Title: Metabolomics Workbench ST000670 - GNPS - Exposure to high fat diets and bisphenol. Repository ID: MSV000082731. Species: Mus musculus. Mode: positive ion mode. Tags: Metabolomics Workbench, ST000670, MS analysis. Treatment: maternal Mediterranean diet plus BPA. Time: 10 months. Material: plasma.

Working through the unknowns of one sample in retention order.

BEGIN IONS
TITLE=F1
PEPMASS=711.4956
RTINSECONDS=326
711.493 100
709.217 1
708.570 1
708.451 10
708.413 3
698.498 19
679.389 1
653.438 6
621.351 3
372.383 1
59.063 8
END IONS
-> Tentative composition C42H67N2O7+. This ion alone may not settle the call.

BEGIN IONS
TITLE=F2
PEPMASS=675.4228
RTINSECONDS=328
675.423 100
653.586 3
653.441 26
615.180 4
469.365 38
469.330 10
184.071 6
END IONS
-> Likely formula C40H60O7 ([M+Na]+, ion C40H60NaO7+). This ion alone may not settle the call. (p = 0.72)

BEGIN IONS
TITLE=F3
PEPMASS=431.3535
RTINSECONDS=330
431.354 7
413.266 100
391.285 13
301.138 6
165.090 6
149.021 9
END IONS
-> Tentative composition C28H47O3+. This scan alone may not settle the call. Some main peaks are unassigned, so the spectrum may be mixed.

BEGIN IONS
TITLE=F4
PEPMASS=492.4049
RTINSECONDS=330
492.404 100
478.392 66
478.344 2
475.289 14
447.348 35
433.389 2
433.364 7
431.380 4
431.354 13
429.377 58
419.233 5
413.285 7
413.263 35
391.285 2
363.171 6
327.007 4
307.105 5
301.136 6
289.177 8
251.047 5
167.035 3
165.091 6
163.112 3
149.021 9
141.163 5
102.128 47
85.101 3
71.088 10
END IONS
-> Neutral losses: C2H7N to 447.348. Fragment formulas: 478.392 C29H52NO4+, 447.348 C28H47O4+, 102.128 C6H16N+. Tentative composition C30H54NO4+. (p = 0.53)

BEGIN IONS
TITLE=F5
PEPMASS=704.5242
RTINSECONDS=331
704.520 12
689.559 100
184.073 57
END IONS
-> Composition C38H75NO8P+; not identified further. Some main peaks are unassigned, so the spectrum may be mixed.

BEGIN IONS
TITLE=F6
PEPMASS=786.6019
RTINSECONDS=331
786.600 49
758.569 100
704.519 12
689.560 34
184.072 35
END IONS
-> Neutral losses: C2H4 to 758.569. Fragments: 758.569 C42H81NO8P+, 704.519 C38H75NO8P+, 689.560 C43H78O4P+, 184.072 C5H15NO4P+. Tentative composition C44H85NO8P+. Class: Glycerophospholipids. (p = 0.86)

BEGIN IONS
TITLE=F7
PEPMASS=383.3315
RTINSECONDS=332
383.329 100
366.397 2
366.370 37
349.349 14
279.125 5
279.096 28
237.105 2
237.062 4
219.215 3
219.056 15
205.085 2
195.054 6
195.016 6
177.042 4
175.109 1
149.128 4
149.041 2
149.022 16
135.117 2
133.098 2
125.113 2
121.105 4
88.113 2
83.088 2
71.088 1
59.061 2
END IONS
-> Small ions: 149.128 C6H17N2O2+, 135.117 C10H15+, 59.061 C2H7N2+. No formula scored well. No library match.

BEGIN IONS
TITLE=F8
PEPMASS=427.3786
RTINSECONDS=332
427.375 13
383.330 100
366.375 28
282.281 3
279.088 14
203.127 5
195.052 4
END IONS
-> Composition C26H51O4+; not identified further. This ion alone may not settle the call. Some main peaks are unassigned, so the spectrum may be mixed.

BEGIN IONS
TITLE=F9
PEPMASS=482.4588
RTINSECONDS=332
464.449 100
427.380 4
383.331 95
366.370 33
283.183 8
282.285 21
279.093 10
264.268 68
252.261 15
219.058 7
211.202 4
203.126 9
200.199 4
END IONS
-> Neutral losses: H2O to 464.449. Main product ions: 464.449 C30H58NO2+, 264.268 C18H34N+. Likely formula C30H59NO3 ([M+H]+, ion C30H60NO3+).

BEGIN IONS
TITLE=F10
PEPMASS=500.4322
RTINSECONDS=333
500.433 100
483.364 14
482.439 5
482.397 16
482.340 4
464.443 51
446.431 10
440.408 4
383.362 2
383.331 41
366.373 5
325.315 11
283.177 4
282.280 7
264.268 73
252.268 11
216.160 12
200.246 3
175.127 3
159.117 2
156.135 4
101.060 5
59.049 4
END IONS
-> Peaks explained: 383.331 C27H43O+, 264.268 C18H34N+. Tentative composition C29H58NO5+. (p = 0.57)

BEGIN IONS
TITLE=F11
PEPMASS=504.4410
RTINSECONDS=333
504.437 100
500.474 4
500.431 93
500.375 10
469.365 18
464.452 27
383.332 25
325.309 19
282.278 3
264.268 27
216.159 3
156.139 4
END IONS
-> Composition C30H59NNaO3+; not identified further. This ion alone may not settle the call. Some main peaks are unassigned, so the spectrum may be mixed.

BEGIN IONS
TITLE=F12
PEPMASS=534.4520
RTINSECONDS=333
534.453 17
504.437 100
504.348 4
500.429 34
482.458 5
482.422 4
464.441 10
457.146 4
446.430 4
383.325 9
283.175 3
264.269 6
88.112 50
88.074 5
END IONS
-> Neutral losses: CH2O to 504.437. Tentative composition C33H60NO4+. This scan alone may not settle the call. (p = 0.72)

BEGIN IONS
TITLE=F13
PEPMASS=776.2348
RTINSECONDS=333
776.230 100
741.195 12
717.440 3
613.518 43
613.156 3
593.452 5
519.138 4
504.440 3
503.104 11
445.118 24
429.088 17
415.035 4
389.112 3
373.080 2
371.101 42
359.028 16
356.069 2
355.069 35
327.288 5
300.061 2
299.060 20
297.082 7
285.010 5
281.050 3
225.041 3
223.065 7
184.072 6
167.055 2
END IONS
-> Reads as siloxane background ion. This scan alone may not settle the call. (p = 0.93)

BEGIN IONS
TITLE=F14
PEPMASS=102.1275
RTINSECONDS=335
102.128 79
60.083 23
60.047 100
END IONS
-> Tentative composition C6H16N+. Some main peaks are unassigned, so the spectrum may be mixed.

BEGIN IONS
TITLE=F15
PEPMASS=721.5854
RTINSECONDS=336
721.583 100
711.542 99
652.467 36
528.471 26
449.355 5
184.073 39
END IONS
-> Tentative composition C39H82N2O7P+. This scan alone may not settle the call.

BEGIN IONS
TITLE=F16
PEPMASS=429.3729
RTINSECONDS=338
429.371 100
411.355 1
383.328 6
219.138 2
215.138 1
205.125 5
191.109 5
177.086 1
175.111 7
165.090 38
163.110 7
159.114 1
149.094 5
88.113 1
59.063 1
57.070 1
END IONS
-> Neutral losses: C2H6O to 383.328. Tentative composition C29H49O2+. The call may need more than this one scan. (p = 0.73).
Possible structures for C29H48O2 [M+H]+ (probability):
  CCC(CCC(C)C1CCC2C3C(=O)C=C4CC(O)CCC4(C)C3CCC12C)C(C)C: 22%
  Stigmastane-3,6-dione, CCC(CCC(C)C1CCC2C3CC(=O)C4CC(=O)CCC4(C)C3CCC12C)C(C)C: 3%
  CCC(CCC(C)C1CCC2C3C(C=O)=C4CC(O)CCC4(C)C3CCC12C)C(C)C: 3%
  not listed: 72%

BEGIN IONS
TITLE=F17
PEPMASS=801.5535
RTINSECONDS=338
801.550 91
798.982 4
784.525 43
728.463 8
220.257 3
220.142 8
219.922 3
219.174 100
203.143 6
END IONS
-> Neutral losses: NH3 to 784.525. Fragments: 784.525 C48H70N3O6+, 728.463 C44H62N3O6+, 219.174 C15H23O+, 203.143 C14H19O+. Tentatively Irganox 3114, CC(C)(C)c1cc(Cn2c(=O)n(Cc3cc(C(C)(C)C)c(O)c(C(C)(C)C)c3)c(=O)n(Cc3cc(C(C)(C)C)c(O)c(C(C)(C)C)c3)c2=O)cc(C(C)(C)C)c1O (C48H69N3O6, [M+NH4]+). Class: Benzene and substituted derivatives. (p = 0.66).
Possible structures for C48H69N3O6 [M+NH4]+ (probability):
  Irganox 3114, CC(C)(C)c1cc(Cn2c(=O)n(Cc3cc(C(C)(C)C)c(O)c(C(C)(C)C)c3)c(=O)n(Cc3cc(C(C)(C)C)c(O)c(C(C)(C)C)c3)c2=O)cc(C(C)(C)C)c1O: 66%
  not listed: 34%

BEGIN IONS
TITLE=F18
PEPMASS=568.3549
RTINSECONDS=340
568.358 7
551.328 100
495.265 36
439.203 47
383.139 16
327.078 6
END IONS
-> Neutral losses: NH3 to 551.328. Peaks explained: 551.328 C34H48O4P+, 495.265 C30H40O4P+, 439.203 C26H32O4P+, 383.139 C22H24O4P+. Likely formula C34H47O4P ([M+NH4]+, ion C34H51NO4P+). (p = 0.90).
Possible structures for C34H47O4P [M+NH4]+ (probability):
  bis(2,4-ditert-butylphenyl) phenyl phosphate, CC(C)(C)c1ccc(OP(=O)(Oc2ccccc2)Oc2ccc(C(C)(C)C)cc2C(C)(C)C)c(C(C)(C)C)c1: 22%
  CC(C)(C)c1ccc(OP(=O)(Oc2ccc(C(C)(C)C)cc2)Oc2ccc(C(C)(C)C)cc2C(C)(C)C)cc1 (in silico): 12%
  not listed: 66%

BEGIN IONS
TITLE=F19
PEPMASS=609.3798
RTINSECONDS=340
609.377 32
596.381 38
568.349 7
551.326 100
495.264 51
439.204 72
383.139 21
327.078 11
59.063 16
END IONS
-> Tentative composition C36H54N2O4P+. This ion alone may not settle the call. (p = 0.78)
